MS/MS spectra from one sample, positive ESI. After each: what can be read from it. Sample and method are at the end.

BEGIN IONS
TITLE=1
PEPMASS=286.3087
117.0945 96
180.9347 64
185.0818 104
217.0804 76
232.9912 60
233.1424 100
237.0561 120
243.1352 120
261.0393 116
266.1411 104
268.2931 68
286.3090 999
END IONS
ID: Best ion formula, uncertain: C18H40NO+. This scan alone may not settle the call. Observed at 495 s.

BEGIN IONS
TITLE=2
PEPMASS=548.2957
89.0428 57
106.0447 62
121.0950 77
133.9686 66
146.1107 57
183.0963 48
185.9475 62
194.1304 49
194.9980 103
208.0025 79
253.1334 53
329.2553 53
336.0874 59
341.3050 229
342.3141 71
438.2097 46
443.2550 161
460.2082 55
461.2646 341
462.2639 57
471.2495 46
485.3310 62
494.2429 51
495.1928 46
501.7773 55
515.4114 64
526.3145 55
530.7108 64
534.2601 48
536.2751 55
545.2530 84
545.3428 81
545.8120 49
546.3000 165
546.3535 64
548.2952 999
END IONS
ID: Best ion formula, uncertain: C24H48NNaO9P+. Class: Glycerophospholipids. Observed at 496 s.

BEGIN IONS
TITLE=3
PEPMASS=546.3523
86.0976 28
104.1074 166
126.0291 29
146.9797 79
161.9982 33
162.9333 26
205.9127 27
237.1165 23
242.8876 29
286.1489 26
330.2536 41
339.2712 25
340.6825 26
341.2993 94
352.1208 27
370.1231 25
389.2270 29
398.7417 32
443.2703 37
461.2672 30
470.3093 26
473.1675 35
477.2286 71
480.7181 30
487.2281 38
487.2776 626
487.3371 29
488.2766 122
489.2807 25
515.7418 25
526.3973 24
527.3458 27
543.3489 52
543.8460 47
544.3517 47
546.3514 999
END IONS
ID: Losses from the precursor: C3H9N to 487.2776. Tentatively the lipid LPC 18:0 (C26H54NO7P, [M+Na]+). Observed at 502 s.

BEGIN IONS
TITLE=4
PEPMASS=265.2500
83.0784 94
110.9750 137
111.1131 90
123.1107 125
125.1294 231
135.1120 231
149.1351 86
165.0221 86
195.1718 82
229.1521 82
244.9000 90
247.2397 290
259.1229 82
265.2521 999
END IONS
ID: Losses from the precursor: H2O to 247.2397. Composition C18H33O+; not identified further. This scan alone may not settle the call. Observed at 502 s.

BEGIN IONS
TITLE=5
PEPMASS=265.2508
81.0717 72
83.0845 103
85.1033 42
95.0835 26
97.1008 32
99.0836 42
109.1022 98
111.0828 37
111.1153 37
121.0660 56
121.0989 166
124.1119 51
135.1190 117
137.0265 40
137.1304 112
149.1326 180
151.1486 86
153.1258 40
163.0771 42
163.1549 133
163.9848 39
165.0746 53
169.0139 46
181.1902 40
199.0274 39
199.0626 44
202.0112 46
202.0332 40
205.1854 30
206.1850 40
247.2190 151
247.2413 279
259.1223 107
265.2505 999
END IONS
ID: Losses from the precursor: H2O to 247.2413. Main product ions: 247.2413 C18H31+, 153.1258 C10H17O+, 151.1486 C11H19+, 149.1326 C11H17+, 109.1022 C8H13+, 83.0845 C6H11+. Probably FA 18:1, C18H34O2, as [M+H-H2O]+. Observed at 505 s.

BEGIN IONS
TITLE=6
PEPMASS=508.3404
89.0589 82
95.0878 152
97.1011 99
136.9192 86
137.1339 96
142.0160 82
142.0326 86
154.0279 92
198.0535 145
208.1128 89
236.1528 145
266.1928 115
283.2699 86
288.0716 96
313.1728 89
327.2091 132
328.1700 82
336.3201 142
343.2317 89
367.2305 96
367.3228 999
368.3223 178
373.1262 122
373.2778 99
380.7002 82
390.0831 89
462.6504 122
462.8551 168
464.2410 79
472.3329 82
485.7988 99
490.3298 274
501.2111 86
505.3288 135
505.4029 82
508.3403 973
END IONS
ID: Losses from the precursor: H2O to 490.3298, C2H8NO4P to 367.3228. Assigned ions: 490.3298 C25H49NO6P+, 367.3228 C23H43O3+, 266.1928 C19H24N+. Best ion formula, uncertain: C25H51NO7P+. Class: Glycerophospholipids. Observed at 509 s.

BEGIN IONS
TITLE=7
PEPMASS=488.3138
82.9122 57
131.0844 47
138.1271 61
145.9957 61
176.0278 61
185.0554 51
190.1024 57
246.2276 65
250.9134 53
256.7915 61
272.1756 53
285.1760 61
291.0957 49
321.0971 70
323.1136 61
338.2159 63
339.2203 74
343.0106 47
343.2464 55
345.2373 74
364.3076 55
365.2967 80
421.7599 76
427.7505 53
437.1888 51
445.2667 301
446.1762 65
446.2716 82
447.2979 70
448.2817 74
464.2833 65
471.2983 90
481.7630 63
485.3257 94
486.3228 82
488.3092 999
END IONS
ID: Best ion formula, uncertain: C23H48NNaO6P+. This scan alone may not settle the call. Observed at 513 s.

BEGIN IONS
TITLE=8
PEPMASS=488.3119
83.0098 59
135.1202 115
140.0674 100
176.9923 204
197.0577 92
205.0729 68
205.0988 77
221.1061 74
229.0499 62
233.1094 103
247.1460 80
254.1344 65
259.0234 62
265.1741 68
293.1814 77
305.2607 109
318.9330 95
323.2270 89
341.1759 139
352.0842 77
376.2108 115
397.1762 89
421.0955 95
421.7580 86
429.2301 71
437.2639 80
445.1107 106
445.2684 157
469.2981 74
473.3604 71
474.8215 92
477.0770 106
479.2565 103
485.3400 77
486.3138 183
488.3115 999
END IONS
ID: Composition C23H48NNaO6P+; not identified further. This scan alone may not settle the call. Observed at 516 s.

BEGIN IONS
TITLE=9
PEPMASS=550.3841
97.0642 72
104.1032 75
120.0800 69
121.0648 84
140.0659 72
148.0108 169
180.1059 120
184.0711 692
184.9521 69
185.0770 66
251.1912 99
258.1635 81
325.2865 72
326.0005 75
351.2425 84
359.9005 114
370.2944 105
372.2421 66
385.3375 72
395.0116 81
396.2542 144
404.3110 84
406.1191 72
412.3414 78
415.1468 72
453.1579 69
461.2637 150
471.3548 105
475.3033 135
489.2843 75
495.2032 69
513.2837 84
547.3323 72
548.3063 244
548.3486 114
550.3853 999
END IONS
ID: Tentatively the lipid LPC 20:1 (C28H56NO7P, [M+H]+). This scan alone may not settle the call. Observed at 517 s.

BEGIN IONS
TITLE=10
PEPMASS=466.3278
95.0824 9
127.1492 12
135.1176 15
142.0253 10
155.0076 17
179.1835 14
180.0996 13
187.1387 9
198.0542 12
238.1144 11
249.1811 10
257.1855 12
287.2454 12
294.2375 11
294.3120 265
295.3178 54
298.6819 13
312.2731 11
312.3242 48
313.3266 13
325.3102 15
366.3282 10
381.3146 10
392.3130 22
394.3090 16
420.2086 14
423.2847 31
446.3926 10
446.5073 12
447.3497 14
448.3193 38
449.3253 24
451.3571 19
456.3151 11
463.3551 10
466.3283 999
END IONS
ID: Losses from the precursor: H2O to 448.3193. Tentatively the lipid LPE O-18:1 (C23H48NO6P, [M+H]+). Observed at 520 s.

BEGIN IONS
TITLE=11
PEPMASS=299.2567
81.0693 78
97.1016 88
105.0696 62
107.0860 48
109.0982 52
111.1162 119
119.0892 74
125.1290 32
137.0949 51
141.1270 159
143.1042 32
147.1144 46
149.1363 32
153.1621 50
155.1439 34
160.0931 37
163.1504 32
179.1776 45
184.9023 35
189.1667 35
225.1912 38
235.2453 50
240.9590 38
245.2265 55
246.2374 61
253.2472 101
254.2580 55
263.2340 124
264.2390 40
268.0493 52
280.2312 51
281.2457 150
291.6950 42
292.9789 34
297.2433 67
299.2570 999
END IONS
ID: Losses from the precursor: H2O to 281.2457, 2 H2O to 263.2340, 3 H2O to 245.2265. Main product ions: 281.2457 C18H33O2+, 263.2340 C18H31O+, 141.1270 C9H17O+. Composition C18H35O3+; not identified further. Observed at 521 s.

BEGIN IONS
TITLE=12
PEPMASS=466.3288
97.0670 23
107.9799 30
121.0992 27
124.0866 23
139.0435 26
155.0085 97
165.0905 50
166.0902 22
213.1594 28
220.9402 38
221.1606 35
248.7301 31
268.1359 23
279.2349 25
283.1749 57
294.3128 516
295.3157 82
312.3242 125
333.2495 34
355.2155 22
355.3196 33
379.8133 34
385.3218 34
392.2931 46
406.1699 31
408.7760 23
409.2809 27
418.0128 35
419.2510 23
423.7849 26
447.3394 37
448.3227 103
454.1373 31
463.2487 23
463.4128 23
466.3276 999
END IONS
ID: Tentatively the lipid LPE O-18:1 (C23H48NO6P, [M+H]+). Observed at 521 s.

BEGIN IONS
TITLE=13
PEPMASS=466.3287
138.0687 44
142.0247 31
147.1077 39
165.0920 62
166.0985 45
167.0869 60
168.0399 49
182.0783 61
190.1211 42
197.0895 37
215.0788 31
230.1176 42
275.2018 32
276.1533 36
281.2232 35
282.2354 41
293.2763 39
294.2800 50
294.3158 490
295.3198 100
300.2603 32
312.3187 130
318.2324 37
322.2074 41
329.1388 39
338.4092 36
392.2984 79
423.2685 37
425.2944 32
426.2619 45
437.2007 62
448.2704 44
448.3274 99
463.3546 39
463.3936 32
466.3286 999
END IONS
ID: Best ion formula, uncertain: C23H49NO6P+. Observed at 522 s.

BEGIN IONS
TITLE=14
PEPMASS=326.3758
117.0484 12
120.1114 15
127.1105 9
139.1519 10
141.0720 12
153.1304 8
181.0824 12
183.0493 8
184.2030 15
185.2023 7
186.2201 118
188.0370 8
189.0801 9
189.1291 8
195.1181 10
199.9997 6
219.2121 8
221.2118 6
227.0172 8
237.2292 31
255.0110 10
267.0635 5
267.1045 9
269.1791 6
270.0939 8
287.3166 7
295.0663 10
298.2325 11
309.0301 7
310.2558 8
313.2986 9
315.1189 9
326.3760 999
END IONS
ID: [M]+ of C22H48N: Didecyl-dimethylammonium, CCCCCCCCCC[N+](C)(C)CCCCCCCCCC, or an isomer much like it. Class: Organonitrogen compounds. This scan alone may not settle the call. Observed at 523 s.
Ranked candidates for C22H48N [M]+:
- Didecyl-dimethylammonium, CCCCCCCCCC[N+](C)(C)CCCCCCCCCC, p=0.35
- other, p=0.65

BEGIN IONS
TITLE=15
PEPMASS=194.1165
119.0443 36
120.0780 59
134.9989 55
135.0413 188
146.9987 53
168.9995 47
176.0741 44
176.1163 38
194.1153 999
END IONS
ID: Composition C11H16NO2+; not identified further. This scan alone may not settle the call. Observed at 526 s.

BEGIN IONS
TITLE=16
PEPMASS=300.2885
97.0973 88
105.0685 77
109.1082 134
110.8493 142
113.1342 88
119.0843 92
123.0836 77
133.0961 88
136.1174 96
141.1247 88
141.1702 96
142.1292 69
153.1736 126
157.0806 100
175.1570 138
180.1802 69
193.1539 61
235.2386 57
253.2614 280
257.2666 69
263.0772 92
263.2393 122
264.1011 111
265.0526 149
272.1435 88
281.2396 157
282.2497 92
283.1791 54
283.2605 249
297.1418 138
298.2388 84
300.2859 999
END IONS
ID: Losses from the precursor: NH3 to 283.2605. Best ion formula, uncertain: C18H38NO2+. Observed at 530 s.

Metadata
Sample origin: Mus musculus
Acquired on: maXis
Preparation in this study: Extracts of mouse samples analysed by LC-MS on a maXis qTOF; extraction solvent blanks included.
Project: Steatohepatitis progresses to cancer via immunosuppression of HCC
